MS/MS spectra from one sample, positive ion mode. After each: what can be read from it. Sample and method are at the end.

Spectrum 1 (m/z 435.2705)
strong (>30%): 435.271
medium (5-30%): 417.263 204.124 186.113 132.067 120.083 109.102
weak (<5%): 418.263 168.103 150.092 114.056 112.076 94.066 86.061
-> Ion formula probably C20H39N2O8+. Observed at 5.6 min.
Peak assignments: 86.061 C4H8NO+; 94.066 C6H8N+; 109.102 C8H13+; 112.076 C6H10NO+; 114.056 C5H8NO2+; 132.067 C5H10NO3+; 150.092 C9H12NO+; 168.103 C9H14NO2+; 186.113 C9H16NO3+; 204.124 C9H18NO4+; 417.263 C20H37N2O7+ (loss of H2O); 435.271 C20H39N2O8+ precursor

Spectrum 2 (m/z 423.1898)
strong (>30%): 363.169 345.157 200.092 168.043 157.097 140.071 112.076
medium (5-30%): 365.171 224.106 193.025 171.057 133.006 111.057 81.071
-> Ion formula probably C20H23N8O3+. A better scan would help confirm this. Observed at 5.6 min.
Possible structures for C20H22N8O3 [M+H]+ (probability): 0.29 cravacitinib, CNC(=O)c1nnc(NC(=O)C2CC2)cc1Nc1cccc(-c2ncn(C)n2)c1OC; 0.71 not listed
Peak assignments: 81.071 C6H9+; 112.076 C6H10NO+; 140.071 C7H10NO2+; 157.097 C7H13N2O2+; 171.057 C10H7N2O+; 200.092 C7H12N4O3+•; 224.106 C13H12N4+•; 345.157 C18H17N8+ (loss of C2H6O3); 363.169 C18H19N8O+ (loss of C2H4O2)

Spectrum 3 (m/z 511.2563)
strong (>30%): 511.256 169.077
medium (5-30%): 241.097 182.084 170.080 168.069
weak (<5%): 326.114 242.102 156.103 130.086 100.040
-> Candidate ion formulas, none certain: C27H35N4O6+ (score 0.10, explains 100%). Observed at 5.7 min.

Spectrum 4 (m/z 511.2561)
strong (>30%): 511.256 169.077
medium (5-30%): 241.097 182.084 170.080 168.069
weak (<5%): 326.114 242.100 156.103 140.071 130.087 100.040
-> Candidate ion formulas, none certain: C27H35N4O6+ (score 0.12, explains 96%). Observed at 5.7 min.

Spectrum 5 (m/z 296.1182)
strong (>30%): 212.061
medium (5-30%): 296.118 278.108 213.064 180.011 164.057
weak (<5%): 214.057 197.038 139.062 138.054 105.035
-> Ion formula probably C12H18N5O2S+. Observed at 5.7 min.
Peak assignments: 164.057 C6H6N5O+ (loss of C6H12OS); 212.061 C7H10N5OS+ (loss of C5H8O); 278.108 C12H16N5OS+ (loss of H2O); 296.118 C12H18N5O2S+ precursor

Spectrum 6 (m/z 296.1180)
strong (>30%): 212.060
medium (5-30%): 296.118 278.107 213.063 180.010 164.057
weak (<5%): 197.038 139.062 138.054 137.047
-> Ion formula probably C12H18N5O2S+. Observed at 5.7 min.
Peak assignments: 164.057 C6H6N5O+ (loss of C6H12OS); 212.060 C7H10N5OS+ (loss of C5H8O); 278.107 C12H16N5OS+ (loss of H2O); 296.118 C12H18N5O2S+ precursor

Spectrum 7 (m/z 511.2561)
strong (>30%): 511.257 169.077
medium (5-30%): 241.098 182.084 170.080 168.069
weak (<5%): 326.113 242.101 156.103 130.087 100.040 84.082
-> Small ions: 100.040 C4H6NO2+. Candidate ion formulas, none certain: C27H35N4O6+ (score 0.24, explains 100%). Observed at 5.7 min.

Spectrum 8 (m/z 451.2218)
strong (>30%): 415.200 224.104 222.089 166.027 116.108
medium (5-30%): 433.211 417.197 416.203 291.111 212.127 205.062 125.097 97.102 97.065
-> Neutral losses: H2O to 433.211. Small ions: 125.097 C8H13O+, 97.102 C7H13+, 97.065 C6H9O+. Observed at 5.8 min.

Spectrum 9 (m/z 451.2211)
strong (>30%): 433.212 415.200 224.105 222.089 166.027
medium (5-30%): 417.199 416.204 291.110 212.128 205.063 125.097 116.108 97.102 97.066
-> Neutral losses: H2O to 433.212, 2 H2O to 415.200. Small ions: 125.097 C8H13O+, 116.108 C6H14NO+, 97.102 C7H13+, 97.066 C6H9O+. Observed at 5.8 min.

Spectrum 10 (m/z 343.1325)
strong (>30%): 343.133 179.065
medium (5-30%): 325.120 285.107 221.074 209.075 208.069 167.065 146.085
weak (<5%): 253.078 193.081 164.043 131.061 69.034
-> Small ions: 131.061 C8H7N2+, 69.034 C4H5O+. Observed at 5.8 min.

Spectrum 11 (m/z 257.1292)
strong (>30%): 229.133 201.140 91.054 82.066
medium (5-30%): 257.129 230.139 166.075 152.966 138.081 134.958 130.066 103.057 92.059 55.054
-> Composition C15H17N2O2+; not identified further. Observed at 5.8 min.

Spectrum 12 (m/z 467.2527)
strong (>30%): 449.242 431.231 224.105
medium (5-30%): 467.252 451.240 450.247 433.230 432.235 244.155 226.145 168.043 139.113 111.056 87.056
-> Neutral losses: H2O to 449.242, 2 H2O to 431.231. Small ions: 139.113 C9H15O+, 111.056 C5H7N2O+, 87.056 C3H7N2O+. Observed at 5.8 min.

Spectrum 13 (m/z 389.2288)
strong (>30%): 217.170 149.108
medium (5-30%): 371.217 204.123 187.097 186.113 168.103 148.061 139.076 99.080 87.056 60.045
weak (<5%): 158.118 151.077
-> Composition C18H33N2O7+; not identified further. A better scan would help confirm this. Observed at 5.8 min.

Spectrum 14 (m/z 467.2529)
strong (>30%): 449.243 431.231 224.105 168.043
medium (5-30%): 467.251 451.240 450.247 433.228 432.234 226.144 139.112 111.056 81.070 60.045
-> Neutral losses: H2O to 449.243, 2 H2O to 431.231. Small ions: 111.056 C5H7N2O+, 81.070 C6H9+, 60.045 C2H6NO+. Observed at 5.8 min.

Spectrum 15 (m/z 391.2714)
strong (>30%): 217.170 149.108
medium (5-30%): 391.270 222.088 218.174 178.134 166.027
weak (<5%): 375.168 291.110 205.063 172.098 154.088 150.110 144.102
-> Small ions: 149.108 C9H13N2+. Candidate ion formulas, none certain: C21H35N4O3+ (score 0.17, explains 80%). Observed at 5.8 min.

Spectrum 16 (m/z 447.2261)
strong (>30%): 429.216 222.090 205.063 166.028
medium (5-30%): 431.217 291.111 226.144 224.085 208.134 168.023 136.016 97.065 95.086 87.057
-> Neutral losses: H2O to 429.216. Small ions: 97.065 C6H9O+, 95.086 C7H11+. Observed at 5.8 min.

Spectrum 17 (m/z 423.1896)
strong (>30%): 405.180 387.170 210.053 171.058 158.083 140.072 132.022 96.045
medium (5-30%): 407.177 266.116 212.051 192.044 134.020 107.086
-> C20H23N8O3+; most likely C20H22N8O3 as [M+H]+. No structure assigned. Observed at 5.8 min.
Possible structures for C20H22N8O3 [M+H]+ (probability): 0.46 cravacitinib, CNC(=O)c1nnc(NC(=O)C2CC2)cc1Nc1cccc(-c2ncn(C)n2)c1OC; 0.54 not listed
Peak assignments: 96.045 C5H6NO+; 107.086 C8H11+; 140.072 C7H10NO2+; 158.083 C7H12NO3+; 266.116 C13H12N7+ (loss of C7H11NO3); 387.170 C20H19N8O+ (loss of 2 H2O); 405.180 C20H21N8O2+ (loss of H2O)

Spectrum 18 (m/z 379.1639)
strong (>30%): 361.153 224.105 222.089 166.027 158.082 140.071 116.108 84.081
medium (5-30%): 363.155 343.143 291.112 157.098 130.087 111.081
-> Neutral losses: 2 H2O to 343.143. Small ions: 130.087 C6H12NO2+, 116.108 C6H14NO+, 111.081 C7H11O+, 84.081 C5H10N+. Observed at 5.8 min.

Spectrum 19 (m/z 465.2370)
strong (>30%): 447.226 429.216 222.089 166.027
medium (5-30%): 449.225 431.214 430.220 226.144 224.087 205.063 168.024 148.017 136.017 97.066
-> Neutral losses: 2 H2O to 429.216. Small ions: 97.066 C6H9O+. Observed at 5.8 min.

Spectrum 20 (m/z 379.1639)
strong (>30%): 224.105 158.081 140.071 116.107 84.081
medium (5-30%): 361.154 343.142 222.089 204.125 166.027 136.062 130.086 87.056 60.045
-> Neutral losses: H2O to 361.154. Small ions: 87.056 C3H7N2O+, 84.081 C5H10N+, 60.045 C2H6NO+. Observed at 5.9 min.

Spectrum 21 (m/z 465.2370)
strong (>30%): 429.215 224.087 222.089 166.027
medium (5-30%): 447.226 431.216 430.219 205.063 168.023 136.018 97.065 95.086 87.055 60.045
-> Neutral losses: H2O to 447.226. Small ions: 97.065 C6H9O+, 95.086 C7H11+, 87.055 C3H7N2O+, 60.045 C2H6NO+. Observed at 5.9 min.

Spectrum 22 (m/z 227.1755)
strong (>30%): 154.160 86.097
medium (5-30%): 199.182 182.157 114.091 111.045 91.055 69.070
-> Tentatively Cyclo(L-leucyl-leucyl), CC(C)CC1NC(=O)C(CC(C)C)NC1=O or a related isomer (C12H22N2O2, [M+H]+). Class: Carboxylic acids and derivatives. Observed at 5.9 min.
Possible structures for C12H22N2O2 [M+H]+ (probability): 0.50 Cyclo(L-leucyl-leucyl), CC(C)CC1NC(=O)C(CC(C)C)NC1=O; 0.04 Cyclo-(Leu-Ile), CCC(C)C1N=C(O)C(CC(C)C)N=C1O; 0.46 not listed
Peak assignments: 69.070 C5H9+ (loss of C7H14N2O2); 86.097 C5H12N+ (loss of C7H11NO2); 91.055 C7H7+ (loss of C5H16N2O2); 111.045 C6H7O2+ (loss of C6H16N2); 114.091 C6H12NO+ (loss of C6H11NO); 154.160 C10H20N+ (loss of C2H3NO2); 199.182 C11H23N2O+ (loss of CO)

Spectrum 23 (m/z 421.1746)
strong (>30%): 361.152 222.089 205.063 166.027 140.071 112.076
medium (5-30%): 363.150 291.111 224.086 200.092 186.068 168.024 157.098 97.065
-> Small ions: 112.076 C6H10NO+. Observed at 5.9 min.

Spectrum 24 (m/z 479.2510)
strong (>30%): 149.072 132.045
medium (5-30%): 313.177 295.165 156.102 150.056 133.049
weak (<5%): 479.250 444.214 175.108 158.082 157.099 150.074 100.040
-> Candidate ion formulas, none certain: C23H35N4O7+ (score 0.58, explains 94%). If right, neutral C23H34N4O7, [M+H]+. If C23H35N4O7+: main product ions: 313.177 C15H25N2O5+, 295.165 C15H23N2O4+, 156.102 C8H14NO2+, 150.056 C8H8NO2+, 149.072 C8H9N2O+, 132.045 C8H6NO+. Observed at 5.9 min.

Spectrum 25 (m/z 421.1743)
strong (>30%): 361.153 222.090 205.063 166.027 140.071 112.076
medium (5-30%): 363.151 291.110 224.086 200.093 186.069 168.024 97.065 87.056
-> Neutral losses: C2H4O2 to 361.153. Small ions: 112.076 C6H10NO+, 87.056 C3H7N2O+. Observed at 5.9 min.

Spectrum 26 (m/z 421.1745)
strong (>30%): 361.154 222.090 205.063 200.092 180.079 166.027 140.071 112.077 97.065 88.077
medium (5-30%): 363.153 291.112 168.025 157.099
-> Neutral losses: C2H4O2 to 361.154. Small ions: 112.077 C6H10NO+. Observed at 5.9 min.

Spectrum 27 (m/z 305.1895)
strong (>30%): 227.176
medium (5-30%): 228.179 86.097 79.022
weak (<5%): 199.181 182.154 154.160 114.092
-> Candidate ion formulas, none certain: C14H29N2O3S+ (score 0.51, explains 100%). If right, neutral C14H28N2O3S, [M+H]+. If C14H29N2O3S+: assigned ions: 227.176 C12H23N2O2+, 199.181 C11H23N2O+, 154.160 C10H20N+, 86.097 C5H12N+, 79.022 C2H7OS+. Observed at 5.9 min.

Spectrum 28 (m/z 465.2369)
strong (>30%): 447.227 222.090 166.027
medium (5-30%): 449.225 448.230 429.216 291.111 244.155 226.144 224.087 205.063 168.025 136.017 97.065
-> Neutral losses: H2O to 447.227, 2 H2O to 429.216. Small ions: 97.065 C6H9O+. Observed at 6.0 min.

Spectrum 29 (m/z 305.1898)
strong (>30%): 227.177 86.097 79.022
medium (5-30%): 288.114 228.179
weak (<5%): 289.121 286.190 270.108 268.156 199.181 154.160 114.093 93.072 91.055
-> Small ions: 86.097 C5H12N+. Candidate ion formulas, none certain: C14H29N2O3S+ (score 0.32, explains 66%). Observed at 6.0 min.

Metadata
Organism: Streptomyces sp. BRA-346
Mass spectrometer: ESI-qQTOF Impact II
Study design: Streptomyces sp. BRA-346 was cultured in A1 medium with or without chemical elicitors to induce epoxyketone peptide production. Crude ethyl acetate extracts and 50% methanol C8 fractions were compared by UPLC-MS/MS and molecular networking.
Treatment: ampicillin
Medium: A1 medium
Dose: 100 ug/ml
Dataset: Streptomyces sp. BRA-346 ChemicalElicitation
